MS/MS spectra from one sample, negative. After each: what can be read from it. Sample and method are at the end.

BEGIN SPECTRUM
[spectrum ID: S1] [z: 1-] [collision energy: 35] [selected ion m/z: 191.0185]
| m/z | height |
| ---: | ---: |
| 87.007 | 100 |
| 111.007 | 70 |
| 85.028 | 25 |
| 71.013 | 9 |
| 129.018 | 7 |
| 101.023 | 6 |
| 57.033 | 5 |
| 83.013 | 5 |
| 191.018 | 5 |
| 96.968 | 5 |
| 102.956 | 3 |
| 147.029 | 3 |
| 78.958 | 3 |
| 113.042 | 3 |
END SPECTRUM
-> Composition C6H7O7-; not identified further. A better scan would help confirm this. RT 8.6 min.

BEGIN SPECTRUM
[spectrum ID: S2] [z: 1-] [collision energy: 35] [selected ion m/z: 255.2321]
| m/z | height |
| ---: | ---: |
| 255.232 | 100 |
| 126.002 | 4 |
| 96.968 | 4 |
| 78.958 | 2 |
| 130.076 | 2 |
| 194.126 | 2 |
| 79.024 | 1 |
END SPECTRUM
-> Tentative composition C16H31O2-. A better scan would help confirm this. RT 8.7 min.

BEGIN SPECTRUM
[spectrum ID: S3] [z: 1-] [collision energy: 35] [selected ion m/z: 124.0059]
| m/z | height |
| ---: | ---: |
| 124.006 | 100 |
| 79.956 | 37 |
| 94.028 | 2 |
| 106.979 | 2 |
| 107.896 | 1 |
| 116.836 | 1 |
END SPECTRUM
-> Likely inorganic or metal-containing ion. (p = 0.80). RT 8.7 min.

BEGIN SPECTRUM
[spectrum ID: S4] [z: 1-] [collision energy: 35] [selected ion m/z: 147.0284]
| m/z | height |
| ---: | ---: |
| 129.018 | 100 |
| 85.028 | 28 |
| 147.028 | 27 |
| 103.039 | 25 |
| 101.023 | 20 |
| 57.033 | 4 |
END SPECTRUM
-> Composition C5H7O5-; not identified further. A better scan would help confirm this. RT 8.7 min.

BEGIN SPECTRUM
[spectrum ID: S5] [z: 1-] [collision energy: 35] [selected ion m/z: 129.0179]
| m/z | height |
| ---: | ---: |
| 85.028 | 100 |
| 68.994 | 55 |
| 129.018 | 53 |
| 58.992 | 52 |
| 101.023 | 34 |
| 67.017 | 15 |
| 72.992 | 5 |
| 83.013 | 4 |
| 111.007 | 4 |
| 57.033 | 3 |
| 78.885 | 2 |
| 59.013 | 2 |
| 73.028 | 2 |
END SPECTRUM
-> Mass differences fit CO to 101.023, CO2 to 85.028. RT 8.8 min.

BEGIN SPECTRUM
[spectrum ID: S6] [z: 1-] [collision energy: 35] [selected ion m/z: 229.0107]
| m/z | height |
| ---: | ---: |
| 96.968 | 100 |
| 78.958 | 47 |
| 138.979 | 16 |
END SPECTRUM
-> Tentative composition C5H10O8P-. Another ion of the same compound would help confirm this. RT 8.8 min.

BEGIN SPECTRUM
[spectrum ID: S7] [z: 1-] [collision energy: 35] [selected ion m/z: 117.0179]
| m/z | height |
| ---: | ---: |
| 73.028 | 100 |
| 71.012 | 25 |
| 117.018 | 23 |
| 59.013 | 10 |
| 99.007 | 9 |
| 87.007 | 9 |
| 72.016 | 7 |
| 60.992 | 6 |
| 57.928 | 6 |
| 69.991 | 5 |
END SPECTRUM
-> Mass differences fit CO2 to 73.028, CH2O2 to 71.012. RT 8.9 min.

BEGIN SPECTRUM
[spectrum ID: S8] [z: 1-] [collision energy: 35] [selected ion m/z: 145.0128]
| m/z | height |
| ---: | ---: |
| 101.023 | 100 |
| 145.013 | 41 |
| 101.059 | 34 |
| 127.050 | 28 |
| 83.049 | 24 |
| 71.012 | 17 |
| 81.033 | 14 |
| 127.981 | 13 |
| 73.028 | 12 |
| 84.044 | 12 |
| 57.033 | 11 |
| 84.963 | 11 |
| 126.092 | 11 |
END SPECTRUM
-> Composition C5H5O5-; not identified further. RT 8.9 min.

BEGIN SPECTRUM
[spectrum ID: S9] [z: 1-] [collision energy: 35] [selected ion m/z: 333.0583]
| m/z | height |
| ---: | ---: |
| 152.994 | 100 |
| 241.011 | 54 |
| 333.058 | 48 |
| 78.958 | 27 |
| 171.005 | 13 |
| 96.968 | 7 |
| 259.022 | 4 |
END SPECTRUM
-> Tentative composition C9H18O11P-. Another ion of the same compound would help confirm this. RT 9.0 min.

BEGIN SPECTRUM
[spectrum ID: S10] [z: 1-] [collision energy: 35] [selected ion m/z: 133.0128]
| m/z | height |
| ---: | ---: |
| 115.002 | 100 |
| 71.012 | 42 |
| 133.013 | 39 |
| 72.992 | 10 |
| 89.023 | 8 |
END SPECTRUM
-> Composition C4H5O5-; not identified further. A better scan would help confirm this. RT 9.0 min.

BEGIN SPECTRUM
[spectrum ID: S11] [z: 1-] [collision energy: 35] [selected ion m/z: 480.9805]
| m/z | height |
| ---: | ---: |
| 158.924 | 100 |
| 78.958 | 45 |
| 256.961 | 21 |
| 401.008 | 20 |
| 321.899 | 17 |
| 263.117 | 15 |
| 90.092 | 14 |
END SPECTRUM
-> [M-H]- of C10H17N2O14P3; best candidate, uncertain: TTP, Cc1cn(C2CC(O)C(COP(=O)(O)OP(=O)(O)OP(=O)(O)O)O2)c(=O)[nH]c1=O. Much of the strong signal is not assigned to this ion. RT 9.0 min.

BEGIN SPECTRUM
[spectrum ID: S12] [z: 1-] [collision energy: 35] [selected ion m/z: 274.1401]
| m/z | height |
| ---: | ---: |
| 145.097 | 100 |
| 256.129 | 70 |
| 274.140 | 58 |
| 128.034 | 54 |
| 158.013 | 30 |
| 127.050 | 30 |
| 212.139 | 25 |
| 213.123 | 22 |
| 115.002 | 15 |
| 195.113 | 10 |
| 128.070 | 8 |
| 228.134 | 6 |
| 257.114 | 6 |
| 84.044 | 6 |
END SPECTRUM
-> Composition C11H20N3O5-; not identified further. RT 9.1 min.

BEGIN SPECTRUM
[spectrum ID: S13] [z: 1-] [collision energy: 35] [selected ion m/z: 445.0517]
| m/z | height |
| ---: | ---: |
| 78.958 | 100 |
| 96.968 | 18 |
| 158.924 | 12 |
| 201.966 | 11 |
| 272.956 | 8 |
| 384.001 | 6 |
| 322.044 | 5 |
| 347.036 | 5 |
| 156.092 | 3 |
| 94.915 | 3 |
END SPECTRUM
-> Likely Cdp-ethanolamine, NCCOP(=O)(O)OP(=O)(O)OCC1OC(n2ccc(N)nc2=O)C(O)C1O (C11H20N4O11P2, [M-H]-). RT 9.1 min.

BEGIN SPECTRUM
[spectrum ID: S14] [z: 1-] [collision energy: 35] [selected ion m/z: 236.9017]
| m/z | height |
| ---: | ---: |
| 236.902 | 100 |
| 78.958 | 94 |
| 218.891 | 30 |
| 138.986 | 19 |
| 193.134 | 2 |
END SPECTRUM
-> Likely inorganic or metal-containing ion. (p = 0.80). RT 9.2 min.

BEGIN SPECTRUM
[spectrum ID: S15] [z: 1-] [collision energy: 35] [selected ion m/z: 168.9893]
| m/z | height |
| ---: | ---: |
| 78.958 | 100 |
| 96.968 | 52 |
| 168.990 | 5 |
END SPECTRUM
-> Composition C3H6O6P-; not identified further. RT 9.2 min.

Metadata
Species: Mus musculus
Mass spectrometer: Thermo Q Exactive Orbitrap
Sample: method: HILIC, polarity switching, 13C-glucose tracing; material: placenta; genotype: wild type; chromatography: HILIC; SeQuant ZIC-HILIC (150 x 2.1mm,5um)
Data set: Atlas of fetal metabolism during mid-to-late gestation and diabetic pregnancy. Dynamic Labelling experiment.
